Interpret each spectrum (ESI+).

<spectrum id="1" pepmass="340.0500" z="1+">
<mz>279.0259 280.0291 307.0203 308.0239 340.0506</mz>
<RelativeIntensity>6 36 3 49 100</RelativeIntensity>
<ann>"" "C14H12Cl2NO+ loss of C2H4O2" "" "C15H12Cl2NO2+ loss of CH4O" "C16H16Cl2NO3+ precursor"</ann>
</spectrum>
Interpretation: Tentative composition C16H16Cl2NO3+. (p = 0.73). Elutes at 4.4 min.
Candidates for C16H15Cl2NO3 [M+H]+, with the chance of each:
  CCN1C(=O)C(=Cc2ccc(Cl)c(Cl)c2)C(C(=O)OC)=C1C, p=20%
  CCN1C(=O)C(=Cc2c(Cl)cccc2Cl)C(C(=O)OC)=C1C, p=5%
  something else, p=75%

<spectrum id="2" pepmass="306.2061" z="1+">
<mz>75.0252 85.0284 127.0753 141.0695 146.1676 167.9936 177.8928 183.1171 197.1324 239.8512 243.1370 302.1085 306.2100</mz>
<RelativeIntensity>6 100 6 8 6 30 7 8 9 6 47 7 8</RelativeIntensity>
<ann>"" "C4H5O2+" "C7H11O2+ loss of C11H17NO" "C11H9+ loss of C7H19NO3" "" "" "" "" "C15H17+ loss of C3H11NO3" "" "C16H19O2+ loss of C2H9NO" "" ""</ann>
</spectrum>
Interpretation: The ion is C18H28NO3+. A better scan would help confirm this. (p = 0.93). Elutes at 4.3 min.

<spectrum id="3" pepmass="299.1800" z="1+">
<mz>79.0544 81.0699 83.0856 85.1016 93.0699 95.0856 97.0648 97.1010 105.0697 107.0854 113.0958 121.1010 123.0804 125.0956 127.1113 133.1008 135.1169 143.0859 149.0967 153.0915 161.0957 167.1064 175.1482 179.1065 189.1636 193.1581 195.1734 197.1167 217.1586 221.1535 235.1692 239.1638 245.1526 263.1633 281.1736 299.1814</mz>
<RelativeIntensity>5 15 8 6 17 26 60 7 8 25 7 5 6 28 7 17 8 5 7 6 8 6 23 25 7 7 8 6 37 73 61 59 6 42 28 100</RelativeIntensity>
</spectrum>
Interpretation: Fragments with one fitting formula: 153.0915 C9H13O2+, 149.0967 C10H13O+, 143.0859 C11H11+, 135.1169 C10H15+, 133.1008 C10H13+, 123.0804 C8H11O+, 121.1010 C9H13+, 107.0854 C8H11+, 105.0697 C8H9+, 97.1010 C7H13+, 97.0648 C6H9O+, 95.0856 C7H11+, 93.0699 C7H9+, 85.1016 C6H13+, 83.0856 C6H11+, 81.0699 C6H9+, 79.0544 C6H7+. Formula: undetermined. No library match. Elutes at 4.2 min.

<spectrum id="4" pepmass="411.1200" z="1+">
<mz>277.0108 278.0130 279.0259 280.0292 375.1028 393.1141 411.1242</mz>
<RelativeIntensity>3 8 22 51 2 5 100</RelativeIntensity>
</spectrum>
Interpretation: Candidate ion formulas, none certain: C16H24N2NaO7S+ 0.10. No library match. Elutes at 4.2 min.

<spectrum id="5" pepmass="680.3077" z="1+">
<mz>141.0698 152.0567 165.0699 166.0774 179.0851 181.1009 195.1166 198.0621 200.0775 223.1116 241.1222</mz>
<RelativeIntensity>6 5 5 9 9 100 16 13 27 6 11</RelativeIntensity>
<ann>"C11H9+" "C5H6N5O+" "C13H9+" "" "C14H11+" "C14H13+" "C15H15+" "C6H8N5O3+" "C6H10N5O3+" "C16H15O+" "C16H17O2+"</ann>
</spectrum>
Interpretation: Tentative composition C38H42N5O7+. (p = 0.63). Elutes at 4.2 min.

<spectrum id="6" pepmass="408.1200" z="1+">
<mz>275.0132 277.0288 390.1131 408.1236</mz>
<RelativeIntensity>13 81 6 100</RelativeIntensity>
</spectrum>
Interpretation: Candidate ion formulas, none certain: C16H23N3NaO6S+ 0.12. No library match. Elutes at 4.2 min.

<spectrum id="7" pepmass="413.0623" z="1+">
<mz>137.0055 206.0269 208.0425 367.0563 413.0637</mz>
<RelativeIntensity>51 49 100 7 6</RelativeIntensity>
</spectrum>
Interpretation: Likely iron adduct ion: FeC12H23NO11+. (p = 0.50). Elutes at 4.3 min.

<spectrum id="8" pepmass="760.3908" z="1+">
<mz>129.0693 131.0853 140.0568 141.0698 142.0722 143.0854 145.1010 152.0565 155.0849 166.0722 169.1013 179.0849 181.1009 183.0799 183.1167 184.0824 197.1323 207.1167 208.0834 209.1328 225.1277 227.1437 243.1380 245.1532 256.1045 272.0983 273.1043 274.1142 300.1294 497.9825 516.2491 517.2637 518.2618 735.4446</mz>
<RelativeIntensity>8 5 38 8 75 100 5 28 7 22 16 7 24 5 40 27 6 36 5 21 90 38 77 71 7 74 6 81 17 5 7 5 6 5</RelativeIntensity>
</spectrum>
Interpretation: Fragments with one fitting formula: 169.1013 C13H13+, 155.0849 C12H11+, 145.1010 C11H13+, 143.0854 C11H11+, 141.0698 C11H9+, 129.0693 C10H9+. Formula: undetermined. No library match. Elutes at 4.2 min.

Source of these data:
Organism: Pseudomonas
Acquired on: Q Exactive
Preparation in this study: Crude Pseudomonas extract fractionated by SPE (20-100%) and numbered chromatographic fractions; LC-MS/MS on a Q Exactive.
Sample: fraction: 12
Study: Fractions Pseudomonas
MassIVE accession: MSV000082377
